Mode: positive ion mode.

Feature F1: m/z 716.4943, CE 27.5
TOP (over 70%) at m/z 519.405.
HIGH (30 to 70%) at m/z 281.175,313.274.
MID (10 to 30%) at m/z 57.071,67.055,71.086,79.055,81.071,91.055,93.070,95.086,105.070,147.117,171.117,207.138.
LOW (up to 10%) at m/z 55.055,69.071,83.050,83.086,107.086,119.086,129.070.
Fragments with one fitting formula: 171.117 C13H15+, 147.117 C11H15+, 129.070 C10H9+, 119.086 C9H11+, 107.086 C8H11+, 105.070 C8H9+, 95.086 C7H11+, 93.070 C7H9+, 91.055 C7H7+, 83.086 C6H11+. Often a marker: 91.055 (benzyl or tropylium); isomers are possible. Candidate ion formulas, none certain: C38H70NO11+ (score 0.47, explains 65%).

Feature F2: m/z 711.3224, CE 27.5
TOP (over 70%) at m/z 97.029 [C5H5O2+],207.065 [C11H11O4+].
HIGH (30 to 70%) at m/z 167.034 [C8H7O4+],175.039 [C10H7O3+],321.097 [C16H17O7+].
MID (10 to 30%) at m/z 91.055 [C7H7+],109.102 [C8H13+],119.049 [C8H7O+],135.117 [C10H15+],147.044 [C9H7O2+],149.024 [C8H5O3+],211.169 [C13H23O2+],275.091 [C15H15O5+],339.108 [C16H19O8+].
LOW (up to 10%) at m/z 67.055 [C5H7+],81.034 [C5H5O+],119.086 [C9H11+],187.075 [C12H11O2+],193.159 [C13H21O+],303.087 [C16H15O6+],460.278,478.286.
Best ion formula, uncertain: C35H51O15+. Estimated probability 0.76.

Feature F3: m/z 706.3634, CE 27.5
TOP (over 70%) at m/z 67.055 [C5H7+],283.154 [C15H23O5+],509.274 [C27H41O9+].
HIGH (30 to 70%) at m/z 55.055 [C4H7+],79.055 [C6H7+],81.034 [C5H5O+],81.071 [C6H9+],91.055 [C7H7+],93.070 [C7H9+],109.102 [C8H13+],163.112 [C11H15O+],229.144 [C12H21O4+],459.274,527.285 [C27H43O10+].
MID (10 to 30%) at m/z 57.034 [C3H5O+],83.050 [C5H7O+],83.086 [C6H11+],85.029 [C4H5O2+],95.086 [C7H11+],107.086 [C8H11+],145.101 [C11H13+],437.254 [C24H37O7+].
Ion C33H56NO15+, likely [M+NH4]+ of C33H52O15; structure open. Estimated probability 0.90.

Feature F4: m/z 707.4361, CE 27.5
TOP (over 70%) at m/z 67.055 [C5H7+].
HIGH (30 to 70%) at m/z 71.050 [C4H7O+],79.055 [C6H7+],81.034 [C5H5O+],81.071 [C6H9+],91.055 [C7H7+],93.070 [C7H9+],95.086 [C7H11+],105.070 [C8H9+],107.086 [C8H11+],109.102 [C8H13+],119.086 [C9H11+],131.086 [C10H11+],133.101 [C10H13+],145.101 [C11H13+],489.358 [C30H49O5+],513.358 [C32H49O5+].
MID (10 to 30%) at m/z 55.055 [C4H7+],69.071 [C5H9+],135.117 [C10H15+],143.086 [C11H11+],487.343 [C30H47O5+].
Best ion formula, uncertain: C39H63O11+. Estimated probability 0.85.

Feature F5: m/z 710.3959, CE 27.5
TOP (over 70%) at m/z 253.144 [C14H21O4+].
HIGH (30 to 70%) at m/z 81.034 [C5H5O+],109.102 [C8H13+],133.101 [C10H13+],267.159 [C15H23O4+],463.269.
MID (10 to 30%) at m/z 67.055 [C5H7+],79.055 [C6H7+],81.071 [C6H9+],91.055 [C7H7+],93.070 [C7H9+],105.070 [C8H9+],107.086 [C8H11+],151.112 [C10H15O+],193.123 [C12H17O2+],271.154 [C14H23O5+],445.259.
LOW (up to 10%) at m/z 57.034 [C3H5O+],69.071 [C5H9+],83.050 [C5H7O+],83.086 [C6H11+],95.050 [C6H7O+].
Best ion formula, uncertain: C33H60NO15+. Estimated probability 0.58.

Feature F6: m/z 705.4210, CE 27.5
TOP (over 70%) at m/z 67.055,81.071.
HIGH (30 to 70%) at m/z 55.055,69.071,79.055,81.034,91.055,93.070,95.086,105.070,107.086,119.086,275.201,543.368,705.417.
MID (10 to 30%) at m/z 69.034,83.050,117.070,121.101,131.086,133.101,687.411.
Neutral losses: H2O to 687.411, C6H10O5 to 543.368. Fragments with one fitting formula: 133.101 C10H13+, 131.086 C10H11+, 121.101 C9H13+, 119.086 C9H11+, 117.070 C9H9+, 107.086 C8H11+, 105.070 C8H9+, 95.086 C7H11+, 93.070 C7H9+, 91.055 C7H7+, 83.050 C5H7O+, 81.071 C6H9+, 81.034 C5H5O+, 79.055 C6H7+. Often a marker: 91.055 (benzyl or tropylium); isomers are possible.

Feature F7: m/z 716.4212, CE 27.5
TOP (over 70%) at m/z 67.055 [C5H7+],109.102 [C8H13+],253.144 [C14H21O4+].
HIGH (30 to 70%) at m/z 81.071 [C6H9+],91.055 [C7H7+],133.101 [C10H13+],229.144 [C12H21O4+],519.332 [C30H47O7+].
MID (10 to 30%) at m/z 55.055 [C4H7+],69.071 [C5H9+],79.055 [C6H7+],93.070 [C7H9+],95.086 [C7H11+],105.070 [C8H9+],107.086 [C8H11+],119.086 [C9H11+],151.112 [C10H15O+],173.117 [C9H17O3+],273.185 [C18H25O2+],291.196 [C18H27O3+],365.232 [C21H33O5+],425.253 [C23H37O7+].
Best ion formula, uncertain: C36H62NO13+. Estimated probability 0.63.

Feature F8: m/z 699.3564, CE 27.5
TOP (over 70%) at m/z 699.356 [C33H56NaO14+ precursor].
LOW (up to 10%) at m/z 57.034 [C3H5O+],61.029 [C2H5O2+],67.055 [C5H7+],69.034 [C4H5O+],71.050 [C4H7O+],73.029 [C3H5O2+],79.055 [C6H7+],81.034 [C5H5O+],81.071 [C6H9+],85.029 [C4H5O2+],91.040 [C3H7O3+],91.055 [C7H7+],93.070 [C7H9+],97.029 [C5H5O2+],107.086 [C8H11+],135.117 [C10H15+],149.096 [C10H13O+],243.084 [C9H16NaO6+],283.152 [C13H24NaO5+],439.194 [C20H32NaO9+],501.230 [C22H38NaO11+].
Best ion formula, uncertain: C33H56NaO14+. Estimated probability 0.77.

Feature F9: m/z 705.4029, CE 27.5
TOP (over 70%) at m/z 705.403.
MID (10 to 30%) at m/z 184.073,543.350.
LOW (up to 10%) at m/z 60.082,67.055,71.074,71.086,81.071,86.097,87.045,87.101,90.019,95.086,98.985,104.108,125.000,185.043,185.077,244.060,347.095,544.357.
Neutral losses: C6H10O5 to 543.350. Fragments with one fitting formula: 86.097 C5H12N+.

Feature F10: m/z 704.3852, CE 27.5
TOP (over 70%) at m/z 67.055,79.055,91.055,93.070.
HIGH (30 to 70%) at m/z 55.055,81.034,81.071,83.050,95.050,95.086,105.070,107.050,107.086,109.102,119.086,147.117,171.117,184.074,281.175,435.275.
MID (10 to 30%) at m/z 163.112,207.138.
Fragments with one fitting formula: 171.117 C13H15+, 163.112 C11H15O+, 147.117 C11H15+, 119.086 C9H11+, 109.102 C8H13+, 107.086 C8H11+, 107.050 C7H7O+, 105.070 C8H9+, 95.086 C7H11+, 95.050 C6H7O+, 93.070 C7H9+, 91.055 C7H7+, 81.034 C5H5O+. Often a marker: 91.055 (benzyl or tropylium); isomers are possible.

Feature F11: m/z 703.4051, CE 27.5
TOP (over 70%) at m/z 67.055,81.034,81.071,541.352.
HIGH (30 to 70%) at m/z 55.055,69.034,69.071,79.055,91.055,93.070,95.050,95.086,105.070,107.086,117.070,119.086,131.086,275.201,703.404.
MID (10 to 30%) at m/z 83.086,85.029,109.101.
Neutral losses: C6H10O5 to 541.352. Fragments with one fitting formula: 131.086 C10H11+, 119.086 C9H11+, 117.070 C9H9+, 109.101 C8H13+, 107.086 C8H11+, 105.070 C8H9+, 95.086 C7H11+, 95.050 C6H7O+, 93.070 C7H9+, 91.055 C7H7+, 83.086 C6H11+, 81.071 C6H9+, 81.034 C5H5O+. Often a marker: 91.055 (benzyl or tropylium); isomers are possible.

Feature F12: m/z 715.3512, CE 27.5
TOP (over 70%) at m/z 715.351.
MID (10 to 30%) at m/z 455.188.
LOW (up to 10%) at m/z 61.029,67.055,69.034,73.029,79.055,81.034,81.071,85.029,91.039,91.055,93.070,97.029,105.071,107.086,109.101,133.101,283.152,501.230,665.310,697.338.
Fragments with one fitting formula: 133.101 C10H13+, 109.101 C8H13+, 107.086 C8H11+, 105.071 C8H9+, 97.029 C5H5O2+, 93.070 C7H9+, 91.055 C7H7+, 91.039 C3H7O3+, 85.029 C4H5O2+. Often a marker: 91.055 (benzyl or tropylium); isomers are possible.

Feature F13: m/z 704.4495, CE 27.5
TOP (over 70%) at m/z 184.073 [C5H15NO4P+].
HIGH (30 to 70%) at m/z 86.097 [C5H12N+].
MID (10 to 30%) at m/z 125.000 [C2H6O4P+],704.450 [C36H67NO10P+ precursor].
LOW (up to 10%) at m/z 60.082 [C3H10N+],71.074,98.985,104.107.
A weak lead: PC 28:3;O2, C36H66NO10P, [M+H]+. Estimated probability 0.66.

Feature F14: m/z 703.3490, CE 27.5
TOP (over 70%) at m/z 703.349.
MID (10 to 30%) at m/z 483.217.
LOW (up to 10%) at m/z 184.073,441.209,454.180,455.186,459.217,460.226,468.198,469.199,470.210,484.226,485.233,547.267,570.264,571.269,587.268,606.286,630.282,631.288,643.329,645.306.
Neutral losses: C2H4O2 to 643.329. Candidate ion formulas, none certain: C40H46F3N4O4+ (score 0.84, explains 100%). Top candidate: [M+H]+ of C40H45F3N4O4. Under C40H46F3N4O4+: assigned ions: 645.306 C37H40F3N4O3+, 587.268 C39H34F3N2+, 570.264 C36H35F3NO2+, 484.226 C32H29F3N+, 460.226 C30H29F3N+, 454.180 C30H23F3N+, 184.073 C4H11FN3O4+.

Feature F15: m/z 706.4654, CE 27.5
TOP (over 70%) at m/z 184.073 [C5H15NO4P+].
HIGH (30 to 70%) at m/z 86.097 [C5H12N+].
MID (10 to 30%) at m/z 125.000 [C2H6O4P+],706.465 [C36H69NO10P+ precursor].
LOW (up to 10%) at m/z 60.082 [C3H10N+],71.074,87.045,98.985,104.108,185.077.
Composition C36H69NO10P+; not identified further. Estimated probability 0.98.

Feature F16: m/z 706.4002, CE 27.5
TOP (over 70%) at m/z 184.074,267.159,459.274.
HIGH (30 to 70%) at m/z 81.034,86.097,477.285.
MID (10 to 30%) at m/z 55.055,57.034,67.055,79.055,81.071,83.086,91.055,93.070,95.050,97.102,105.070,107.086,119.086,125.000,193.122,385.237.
Fragments with one fitting formula: 119.086 C9H11+, 107.086 C8H11+, 105.070 C8H9+, 97.102 C7H13+, 95.050 C6H7O+, 93.070 C7H9+, 91.055 C7H7+, 86.097 C5H12N+. Often a marker: 91.055 (benzyl or tropylium); isomers are possible. Candidate ion formulas, none certain: C38H62NO7P2+ (score 0.12, explains 84%).

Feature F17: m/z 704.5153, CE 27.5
TOP (over 70%) at m/z 71.086 [C5H11+],89.060 [C4H9O2+],133.086 [C6H13O3+].
HIGH (30 to 70%) at m/z 57.071 [C4H9+],85.102 [C6H13+],177.112 [C8H17O4+].
MID (10 to 30%) at m/z 59.050 [C3H7O+],67.055 [C5H7+],81.071 [C6H9+],87.045 [C4H7O2+],93.070 [C7H9+],184.074 [C9H12O4+•].
LOW (up to 10%) at m/z 55.055 [C4H7+],79.055 [C6H7+],83.086 [C6H11+],91.055 [C7H7+],105.070 [C8H9+],131.070 [C6H11O3+],185.190 [C12H25O+],221.138 [C10H21O5+],229.217 [C14H29O2+],503.305.
[M+NH4]+ of C34H70O13; a weak lead is CCCCCCCCCCOCCOCCOCCOCCOCCOCCOCCOCCOCCOCCOCCOCCO or something close to it. Likely class: Organooxygen compounds. Estimated probability 0.54.
Possible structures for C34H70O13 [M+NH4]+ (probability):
  CCCCCCCCCCOCCOCCOCCOCCOCCOCCOCCOCCOCCOCCOCCOCCO: 54%
  none of these: 46%

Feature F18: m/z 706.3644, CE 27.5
TOP (over 70%) at m/z 227.128 [C12H19O4+].
HIGH (30 to 70%) at m/z 67.055 [C5H7+],79.055 [C6H7+],81.034 [C5H5O+],81.071 [C6H9+],93.070 [C7H9+],95.086 [C7H11+],107.086 [C8H11+],135.117 [C10H15+],145.101 [C11H13+],163.112 [C11H15O+],283.154 [C15H23O5+],473.292.
MID (10 to 30%) at m/z 55.055 [C4H7+],91.055 [C7H7+],95.050 [C6H7O+],105.070 [C8H9+],107.050 [C7H7O+],119.086 [C9H11+],267.159 [C15H23O4+],437.253 [C24H37O7+],509.275 [C27H41O9+].
Ion C33H56NO15+, likely [M+NH4]+ of C33H52O15; structure open. Estimated probability 0.88.

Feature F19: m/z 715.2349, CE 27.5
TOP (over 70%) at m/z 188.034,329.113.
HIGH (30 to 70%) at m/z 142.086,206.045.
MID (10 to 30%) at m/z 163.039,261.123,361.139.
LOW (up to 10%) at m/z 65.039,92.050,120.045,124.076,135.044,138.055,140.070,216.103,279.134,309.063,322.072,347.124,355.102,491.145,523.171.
Fragments with one fitting formula: 142.086 C7H12NO2+, 138.055 C7H8NO2+, 124.076 C7H10NO+. Candidate ion formulas, none certain: C34H39N2O15+ (score 0.38, explains 98%).

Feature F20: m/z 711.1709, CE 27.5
TOP (over 70%) at m/z 257.045 [C14H9O5+].
HIGH (30 to 70%) at m/z 139.039 [C7H7O3+],391.081 [C22H15O7+],409.092 [C22H17O8+],711.170 [C38H31O14+ precursor].
MID (10 to 30%) at m/z 123.044 [C7H7O2+],151.039 [C8H7O3+],163.039 [C9H7O3+],245.044 [C13H9O5+],259.060 [C14H11O5+],403.082 [C23H15O7+],541.113 [C30H21O10+],543.128 [C30H23O10+],559.124 [C30H23O11+].
LOW (up to 10%) at m/z 120.081,229.050 [C13H9O4+],292.073,301.069,345.076 [C21H13O5+],357.075 [C22H13O5+],373.071 [C22H13O6+],421.092 [C23H17O8+].
Ion C38H31O14+, likely [M+H]+ of C38H30O14; structure open. Estimated probability 0.72.

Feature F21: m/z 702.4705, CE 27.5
TOP (over 70%) at m/z 184.073 [C5H15NO4P+].
HIGH (30 to 70%) at m/z 86.097 [C5H12N+].
MID (10 to 30%) at m/z 125.000 [C2H6O4P+],702.469 [C37H69NO9P+ precursor].
LOW (up to 10%) at m/z 60.082 [C3H10N+],71.074,98.985,104.107.
Best ion formula, uncertain: C37H69NO9P+.

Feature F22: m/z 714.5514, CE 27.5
TOP (over 70%) at m/z 262.253 [C18H32N+].
HIGH (30 to 70%) at m/z 516.478 [C34H62NO2+].
MID (10 to 30%) at m/z 67.055 [C5H7+],81.071 [C6H9+],94.066 [C6H8N+],534.489 [C34H64NO3+].
LOW (up to 10%) at m/z 55.055 [C4H7+],69.071 [C5H9+],79.055 [C6H7+],82.066 [C5H8N+],91.055 [C7H7+],93.071 [C7H9+],95.074,95.086 [C7H11+],96.081 [C6H10N+],105.070 [C8H9+],121.101 [C9H13+],250.254 [C17H32N+],280.263 [C18H34NO+],504.478 [C33H62NO2+],518.493 [C34H64NO2+],696.540.
A weak lead: HexCer 34:2;O3, C40H75NO9, [M+H]+. Estimated probability 0.61.

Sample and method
Species named by the depositors: Coffea arabica
Instrument: Q Exactive
Data set: Reference metabolome of Coffea arabica, several tissues, redundant spectra removed
